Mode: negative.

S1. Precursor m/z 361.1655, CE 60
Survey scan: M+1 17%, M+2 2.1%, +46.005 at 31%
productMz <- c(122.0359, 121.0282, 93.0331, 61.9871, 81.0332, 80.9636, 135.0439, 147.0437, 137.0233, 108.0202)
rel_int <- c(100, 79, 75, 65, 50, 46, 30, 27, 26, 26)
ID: Composition C20H25O6-; not identified further. tR 4.0 min.

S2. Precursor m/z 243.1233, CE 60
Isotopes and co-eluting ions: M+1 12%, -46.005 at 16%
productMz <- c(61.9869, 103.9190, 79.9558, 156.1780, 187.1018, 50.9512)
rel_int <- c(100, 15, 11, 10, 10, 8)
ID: Ion formula probably C12H19O5-. A better scan would help confirm this. Some main peaks are unassigned, so the spectrum may be mixed. tR 4.0 min.

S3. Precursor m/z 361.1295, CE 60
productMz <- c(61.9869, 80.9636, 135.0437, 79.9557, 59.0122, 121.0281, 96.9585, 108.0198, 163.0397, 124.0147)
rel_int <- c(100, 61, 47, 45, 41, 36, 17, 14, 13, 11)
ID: Ion formula probably C19H21O7-. A better scan would help confirm this. Some main peaks are unassigned, so the spectrum may be mixed. The spectrum may be mixed. tR 3.9 min.

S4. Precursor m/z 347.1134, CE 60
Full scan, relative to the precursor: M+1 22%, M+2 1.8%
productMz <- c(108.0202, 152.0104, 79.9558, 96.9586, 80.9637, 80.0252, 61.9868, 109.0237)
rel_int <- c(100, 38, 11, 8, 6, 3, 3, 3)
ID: Ion formula probably C18H19O7-. tR 3.8 min.

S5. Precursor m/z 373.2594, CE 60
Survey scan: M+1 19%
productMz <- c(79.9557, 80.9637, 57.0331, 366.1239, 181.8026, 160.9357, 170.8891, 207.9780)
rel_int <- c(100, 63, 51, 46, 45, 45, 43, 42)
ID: Ion formula probably C20H37O6-. A better scan would help confirm this. Some main peaks are unassigned, so the spectrum may be mixed. tR 4.3 min.

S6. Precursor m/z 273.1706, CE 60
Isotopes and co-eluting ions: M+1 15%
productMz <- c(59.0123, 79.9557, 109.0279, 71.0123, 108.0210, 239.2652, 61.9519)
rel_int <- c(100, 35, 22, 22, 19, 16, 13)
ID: Ion formula probably C14H25O5-. Some main peaks are unassigned, so the spectrum may be mixed. tR 3.8 min.

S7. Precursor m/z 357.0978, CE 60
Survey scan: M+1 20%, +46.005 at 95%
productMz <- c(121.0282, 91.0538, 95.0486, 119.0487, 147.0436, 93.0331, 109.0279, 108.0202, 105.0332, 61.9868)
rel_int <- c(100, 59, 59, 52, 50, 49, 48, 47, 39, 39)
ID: Ion formula probably C19H17O7-. Some main peaks are unassigned, so the spectrum may be mixed. tR 3.8 min.

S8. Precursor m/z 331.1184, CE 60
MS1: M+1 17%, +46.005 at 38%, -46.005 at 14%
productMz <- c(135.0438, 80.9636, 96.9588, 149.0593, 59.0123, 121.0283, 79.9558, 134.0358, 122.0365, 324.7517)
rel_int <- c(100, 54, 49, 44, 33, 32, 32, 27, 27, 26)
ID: Ion formula probably C18H19O6-. Another ion of the same compound would help confirm this. Some main peaks are unassigned, so the spectrum may be mixed. tR 4.2 min.

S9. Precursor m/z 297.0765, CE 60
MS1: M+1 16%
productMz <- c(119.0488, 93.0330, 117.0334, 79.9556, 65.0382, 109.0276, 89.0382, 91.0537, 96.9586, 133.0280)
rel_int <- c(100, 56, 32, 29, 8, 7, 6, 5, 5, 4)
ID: Ion formula probably C17H13O5-. Another ion of the same compound would help confirm this. tR 3.9 min.

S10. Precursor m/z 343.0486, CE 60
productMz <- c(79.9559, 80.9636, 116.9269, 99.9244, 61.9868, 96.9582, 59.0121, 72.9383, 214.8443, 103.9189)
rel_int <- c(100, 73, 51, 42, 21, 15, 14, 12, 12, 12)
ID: Likely inorganic or metal-containing ion. Estimated probability 0.80. The spectrum may be mixed. tR 3.6 min.

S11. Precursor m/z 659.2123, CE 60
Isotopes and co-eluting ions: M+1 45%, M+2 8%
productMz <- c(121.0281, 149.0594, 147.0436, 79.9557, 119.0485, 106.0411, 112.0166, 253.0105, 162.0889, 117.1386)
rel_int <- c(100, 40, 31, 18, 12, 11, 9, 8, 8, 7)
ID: Ion formula probably C36H35O12-. A better scan would help confirm this. tR 3.8 min.

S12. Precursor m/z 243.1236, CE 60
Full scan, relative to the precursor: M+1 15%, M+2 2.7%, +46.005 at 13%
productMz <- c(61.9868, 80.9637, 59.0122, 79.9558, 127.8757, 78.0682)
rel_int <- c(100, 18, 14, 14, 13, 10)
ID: Likely inorganic or metal-containing ion. Estimated probability 0.80. tR 3.3 min.

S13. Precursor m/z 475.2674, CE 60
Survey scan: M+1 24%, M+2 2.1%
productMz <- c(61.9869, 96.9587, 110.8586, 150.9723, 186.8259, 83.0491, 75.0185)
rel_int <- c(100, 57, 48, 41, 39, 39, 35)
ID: Composition C25H40NaO7-; not identified further. Another ion of the same compound would help confirm this. Some main peaks are unassigned, so the spectrum may be mixed. tR 4.5 min.

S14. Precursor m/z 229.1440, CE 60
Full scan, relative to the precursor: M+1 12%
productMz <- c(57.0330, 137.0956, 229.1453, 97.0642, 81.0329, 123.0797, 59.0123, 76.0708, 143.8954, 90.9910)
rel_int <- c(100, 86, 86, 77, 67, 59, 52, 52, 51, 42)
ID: Ion formula probably C12H21O4-. Some main peaks are unassigned, so the spectrum may be mixed. tR 3.5 min.

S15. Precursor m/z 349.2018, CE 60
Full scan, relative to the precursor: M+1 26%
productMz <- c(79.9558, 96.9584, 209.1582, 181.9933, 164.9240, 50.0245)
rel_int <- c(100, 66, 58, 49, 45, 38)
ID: Ion formula probably C20H29O5-. Some main peaks are unassigned, so the spectrum may be mixed. tR 4.3 min.

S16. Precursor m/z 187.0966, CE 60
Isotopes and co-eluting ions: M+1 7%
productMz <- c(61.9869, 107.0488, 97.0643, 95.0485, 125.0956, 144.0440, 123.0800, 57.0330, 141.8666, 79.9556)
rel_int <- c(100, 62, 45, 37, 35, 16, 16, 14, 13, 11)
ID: Ion formula probably C9H15O4-. Some main peaks are unassigned, so the spectrum may be mixed. tR 3.9 min.

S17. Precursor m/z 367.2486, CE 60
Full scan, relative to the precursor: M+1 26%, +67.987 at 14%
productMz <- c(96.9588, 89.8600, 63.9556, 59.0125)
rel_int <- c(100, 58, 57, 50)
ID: Ion formula probably C21H35O5-. Some main peaks are unassigned, so the spectrum may be mixed. tR 4.5 min.

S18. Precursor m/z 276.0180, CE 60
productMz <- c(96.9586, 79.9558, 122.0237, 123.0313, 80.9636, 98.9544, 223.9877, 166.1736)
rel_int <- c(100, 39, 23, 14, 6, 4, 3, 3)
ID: Likely inorganic or metal-containing ion. Estimated probability 0.65. tR 3.6 min.

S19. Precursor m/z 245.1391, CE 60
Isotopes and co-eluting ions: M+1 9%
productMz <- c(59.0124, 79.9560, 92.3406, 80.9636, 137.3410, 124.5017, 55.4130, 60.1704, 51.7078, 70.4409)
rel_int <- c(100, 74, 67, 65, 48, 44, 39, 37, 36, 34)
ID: Ion formula probably C12H21O5-. A better scan would help confirm this. Some main peaks are unassigned, so the spectrum may be mixed. tR 3.8 min.

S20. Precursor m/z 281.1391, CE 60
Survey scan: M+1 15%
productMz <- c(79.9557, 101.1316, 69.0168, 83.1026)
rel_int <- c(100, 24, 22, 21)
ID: Ion formula probably C15H21O5-. Some main peaks are unassigned, so the spectrum may be mixed. tR 4.2 min.

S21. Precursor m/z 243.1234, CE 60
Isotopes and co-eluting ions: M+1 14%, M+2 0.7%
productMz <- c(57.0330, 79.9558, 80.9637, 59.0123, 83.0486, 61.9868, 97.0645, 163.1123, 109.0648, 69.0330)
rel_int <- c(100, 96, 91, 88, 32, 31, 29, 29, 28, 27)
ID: Ion formula probably C12H19O5-. A better scan would help confirm this. Some main peaks are unassigned, so the spectrum may be mixed. tR 3.7 min.

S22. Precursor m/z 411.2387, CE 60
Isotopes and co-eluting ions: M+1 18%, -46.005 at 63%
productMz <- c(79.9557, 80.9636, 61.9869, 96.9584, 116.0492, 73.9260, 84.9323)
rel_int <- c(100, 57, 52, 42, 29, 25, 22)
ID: Ion formula probably C22H35O7-. Another ion of the same compound would help confirm this. Some main peaks are unassigned, so the spectrum may be mixed. tR 3.9 min.

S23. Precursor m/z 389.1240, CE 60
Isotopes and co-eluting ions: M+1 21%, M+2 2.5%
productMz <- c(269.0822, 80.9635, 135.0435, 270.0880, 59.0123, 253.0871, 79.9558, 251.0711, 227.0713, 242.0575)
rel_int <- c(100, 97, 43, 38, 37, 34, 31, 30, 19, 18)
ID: Ion formula probably C20H21O8-. Another ion of the same compound would help confirm this. tR 4.0 min.

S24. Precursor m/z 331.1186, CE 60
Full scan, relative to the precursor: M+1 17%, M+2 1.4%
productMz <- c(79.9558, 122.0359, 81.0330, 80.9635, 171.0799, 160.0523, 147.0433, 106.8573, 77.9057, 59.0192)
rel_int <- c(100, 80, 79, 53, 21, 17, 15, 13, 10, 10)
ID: Ion formula probably C18H19O6-. Another ion of the same compound would help confirm this. Some main peaks are unassigned, so the spectrum may be mixed. tR 3.5 min.

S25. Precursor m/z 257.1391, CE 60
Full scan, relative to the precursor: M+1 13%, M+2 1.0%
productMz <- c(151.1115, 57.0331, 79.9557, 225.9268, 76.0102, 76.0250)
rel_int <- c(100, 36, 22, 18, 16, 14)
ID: Ion formula probably C13H21O5-. Some main peaks are unassigned, so the spectrum may be mixed. tR 3.6 min.

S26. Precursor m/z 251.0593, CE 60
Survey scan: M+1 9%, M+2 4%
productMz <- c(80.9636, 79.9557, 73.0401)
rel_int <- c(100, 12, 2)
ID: Ion formula probably C9H15O6S-. Some main peaks are unassigned, so the spectrum may be mixed. tR 3.8 min.

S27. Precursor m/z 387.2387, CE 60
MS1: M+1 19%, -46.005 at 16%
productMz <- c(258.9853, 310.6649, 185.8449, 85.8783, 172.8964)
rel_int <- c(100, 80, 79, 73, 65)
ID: Ion formula probably C20H35O7-. Another ion of the same compound would help confirm this. Some main peaks are unassigned, so the spectrum may be mixed. tR 4.5 min.

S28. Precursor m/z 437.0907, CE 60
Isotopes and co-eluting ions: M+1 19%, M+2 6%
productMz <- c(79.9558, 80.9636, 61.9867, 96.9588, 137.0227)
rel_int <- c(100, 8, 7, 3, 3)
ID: Likely inorganic or metal-containing ion. Estimated probability 0.80. tR 3.6 min.

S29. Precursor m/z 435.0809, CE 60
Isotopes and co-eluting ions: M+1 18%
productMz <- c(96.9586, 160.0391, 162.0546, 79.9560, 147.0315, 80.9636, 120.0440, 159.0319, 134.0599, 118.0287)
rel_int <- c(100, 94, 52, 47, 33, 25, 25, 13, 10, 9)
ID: Likely inorganic or metal-containing ion. A better scan would help confirm this. Estimated probability 0.78. tR 3.4 min.

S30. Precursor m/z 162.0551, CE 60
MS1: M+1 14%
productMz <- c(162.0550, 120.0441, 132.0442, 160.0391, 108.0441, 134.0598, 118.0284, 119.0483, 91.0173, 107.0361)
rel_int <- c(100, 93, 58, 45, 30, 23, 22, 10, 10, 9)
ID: Precursor loses CO to 134.0598, CH2O to 132.0442, C2H2O to 120.0441. tR 3.8 min.

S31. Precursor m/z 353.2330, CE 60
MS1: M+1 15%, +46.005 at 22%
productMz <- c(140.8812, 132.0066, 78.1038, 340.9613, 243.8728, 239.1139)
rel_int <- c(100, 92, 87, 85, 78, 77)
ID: Ion formula probably C20H33O5-. Some main peaks are unassigned, so the spectrum may be mixed. tR 4.6 min.

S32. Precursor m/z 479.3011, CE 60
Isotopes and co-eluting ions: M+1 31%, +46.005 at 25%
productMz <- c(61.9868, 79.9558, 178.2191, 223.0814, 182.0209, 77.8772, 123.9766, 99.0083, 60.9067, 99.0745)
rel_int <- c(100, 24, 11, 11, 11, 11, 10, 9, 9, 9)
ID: Ion formula probably C27H43O7-. Some main peaks are unassigned, so the spectrum may be mixed. tR 4.1 min.

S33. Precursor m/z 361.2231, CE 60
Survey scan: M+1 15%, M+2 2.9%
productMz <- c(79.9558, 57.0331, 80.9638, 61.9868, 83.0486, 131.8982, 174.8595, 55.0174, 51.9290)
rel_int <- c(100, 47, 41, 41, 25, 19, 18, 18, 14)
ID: Ion formula probably C18H33O7-. Another ion of the same compound would help confirm this. Some main peaks are unassigned, so the spectrum may be mixed. tR 3.5 min.

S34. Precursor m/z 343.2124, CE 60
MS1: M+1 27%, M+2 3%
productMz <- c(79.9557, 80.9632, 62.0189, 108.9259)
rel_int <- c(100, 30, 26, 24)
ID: Ion formula probably C18H31O6-. A better scan would help confirm this. Some main peaks are unassigned, so the spectrum may be mixed. tR 4.2 min.

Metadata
Organism: Rattus norvegicus
MS platform: Thermo Q Exactive Orbitrap
Dose: 100 mg/kg body weight
Time: 2 weeks
Health: CCl4-induced liver fibrosis
Material: feces
This injection: sample source: Sily; chromatography: Reversed phase; ACQUITY UPLC HSS T3 (100 x 2.1mm, 1.8um)
Study: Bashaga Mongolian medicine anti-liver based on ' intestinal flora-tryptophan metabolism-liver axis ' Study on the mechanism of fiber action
